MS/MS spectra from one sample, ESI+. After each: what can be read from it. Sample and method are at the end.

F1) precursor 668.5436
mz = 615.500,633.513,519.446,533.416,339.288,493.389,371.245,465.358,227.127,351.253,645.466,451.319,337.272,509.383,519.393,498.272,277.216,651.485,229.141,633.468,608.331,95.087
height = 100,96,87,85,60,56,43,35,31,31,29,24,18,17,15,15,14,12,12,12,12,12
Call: Tentative composition C39H74NO7+. This scan alone may not settle the call. Retention 5.2 min.
Peak formulas, by exact mass: 95.087 C7H11+; 227.127 C12H19O4+; 277.216 C18H29O2+; 351.253 C21H35O4+; 371.245 C20H35O6+; 465.358 C28H49O5+; 493.389 C30H53O5+; 509.383 C30H53O6+; 519.446 C36H57NO+•; 615.500 C39H67O5+ (loss of 2 H2O + NH3); 633.513 C39H69O6+ (loss of H2O + NH3)

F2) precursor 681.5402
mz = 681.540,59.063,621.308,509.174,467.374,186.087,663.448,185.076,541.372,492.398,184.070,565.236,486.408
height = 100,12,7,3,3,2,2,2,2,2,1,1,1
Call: Tentative composition C39H73N2O7+. Another ion of the same compound would help confirm this. Retention 5.2 min.

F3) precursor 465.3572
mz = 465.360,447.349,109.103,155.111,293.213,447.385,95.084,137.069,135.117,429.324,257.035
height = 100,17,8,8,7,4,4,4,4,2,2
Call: Tentative composition C28H49O5+. Retention 5.2 min.

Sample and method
Species named by the depositors: Homo sapiens/Rattus norvegicus
Study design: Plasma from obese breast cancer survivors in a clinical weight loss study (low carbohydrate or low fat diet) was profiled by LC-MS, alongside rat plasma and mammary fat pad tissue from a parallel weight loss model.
This injection: method: QTOF positive mode
Dataset: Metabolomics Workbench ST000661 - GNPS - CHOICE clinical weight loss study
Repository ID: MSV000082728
